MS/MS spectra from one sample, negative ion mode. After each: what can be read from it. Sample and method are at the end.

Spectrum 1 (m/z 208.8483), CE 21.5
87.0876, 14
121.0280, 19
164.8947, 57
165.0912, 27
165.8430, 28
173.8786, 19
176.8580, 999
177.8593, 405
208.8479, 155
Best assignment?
Reads as inorganic or metal-containing ion. Confidence 0.80. RT = 32.5 min

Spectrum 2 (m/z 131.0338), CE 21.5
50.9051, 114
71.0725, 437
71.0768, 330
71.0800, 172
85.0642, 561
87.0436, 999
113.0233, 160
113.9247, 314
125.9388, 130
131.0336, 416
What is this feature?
Mass differences fit CO2 to 87.0436. The spectrum may be mixed. RT = 32.5 min

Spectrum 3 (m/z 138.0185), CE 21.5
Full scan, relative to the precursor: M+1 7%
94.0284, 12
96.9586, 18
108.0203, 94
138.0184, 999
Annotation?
Reads as inorganic or metal-containing ion. This scan alone may not settle the call. Confidence 0.78. RT = 32.5 min

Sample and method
Species: Solanum lycopersicum
Mass spectrometer: Thermo Q Exactive Plus Orbitrap
This injection: method: C30 reversed phase, negative mode; strain: Moneymaker; extract: isopropanol/chloroform/methanol lipid extraction; material: roots; treatment: hypoxia (48 h waterlogging); chromatography: Reversed phase; Thermo Accucore C30 (150 x 2.1mm,2.6um)
Project: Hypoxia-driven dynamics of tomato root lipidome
